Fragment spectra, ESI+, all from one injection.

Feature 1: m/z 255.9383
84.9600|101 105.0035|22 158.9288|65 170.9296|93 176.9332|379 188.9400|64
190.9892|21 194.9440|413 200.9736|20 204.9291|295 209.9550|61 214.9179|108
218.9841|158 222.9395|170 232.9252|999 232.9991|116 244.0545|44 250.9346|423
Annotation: Reads as inorganic or metal-containing ion. Retention time: 0.6 min.

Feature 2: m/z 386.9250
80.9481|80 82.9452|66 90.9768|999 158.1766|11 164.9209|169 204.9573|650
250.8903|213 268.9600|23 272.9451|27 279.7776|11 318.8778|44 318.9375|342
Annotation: Reads as inorganic or metal-containing ion. Retention time: 0.6 min.

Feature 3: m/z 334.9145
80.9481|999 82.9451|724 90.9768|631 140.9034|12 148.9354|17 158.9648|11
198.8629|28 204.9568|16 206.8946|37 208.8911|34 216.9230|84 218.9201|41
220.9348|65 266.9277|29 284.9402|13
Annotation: Reads as inorganic or metal-containing ion. Retention time: 0.6 min.

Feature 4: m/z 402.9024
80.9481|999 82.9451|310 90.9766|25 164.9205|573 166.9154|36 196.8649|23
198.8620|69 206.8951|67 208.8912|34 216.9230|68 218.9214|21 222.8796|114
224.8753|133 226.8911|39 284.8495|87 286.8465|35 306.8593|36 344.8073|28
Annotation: Reads as inorganic or metal-containing ion. A better scan would help confirm this. Retention time: 0.6 min.

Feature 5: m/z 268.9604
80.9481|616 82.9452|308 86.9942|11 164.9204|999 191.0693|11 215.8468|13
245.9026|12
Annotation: Reads as inorganic or metal-containing ion. Retention time: 0.6 min.

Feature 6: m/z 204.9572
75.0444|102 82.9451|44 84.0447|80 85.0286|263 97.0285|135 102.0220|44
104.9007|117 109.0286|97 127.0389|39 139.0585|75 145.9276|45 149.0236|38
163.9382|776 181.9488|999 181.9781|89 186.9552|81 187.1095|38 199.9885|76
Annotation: Reads as inorganic or metal-containing ion. A better scan would help confirm this. Retention time: 0.6 min.

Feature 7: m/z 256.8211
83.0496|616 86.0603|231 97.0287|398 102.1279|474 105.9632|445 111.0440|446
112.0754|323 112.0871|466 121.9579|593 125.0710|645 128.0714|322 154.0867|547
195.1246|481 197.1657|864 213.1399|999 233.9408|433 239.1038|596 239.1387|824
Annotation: No confident match or formula. Retention time: 0.7 min.

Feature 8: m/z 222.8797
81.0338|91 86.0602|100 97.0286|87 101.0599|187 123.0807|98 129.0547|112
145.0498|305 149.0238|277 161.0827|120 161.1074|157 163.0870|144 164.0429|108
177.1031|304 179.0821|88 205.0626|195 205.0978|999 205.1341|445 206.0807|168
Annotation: Unknown. Retention time: 0.7 min.

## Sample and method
Source given for the study: environmental samples
MS platform: Q-Exactive
Study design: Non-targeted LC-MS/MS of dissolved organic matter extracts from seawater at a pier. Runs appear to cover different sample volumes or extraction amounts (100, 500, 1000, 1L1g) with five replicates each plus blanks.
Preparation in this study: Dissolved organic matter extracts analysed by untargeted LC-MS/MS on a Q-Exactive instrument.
Method: Q-Exactive LC-MS/MS
Material: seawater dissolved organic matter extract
Project: DOM Scripps Pier - 02162016
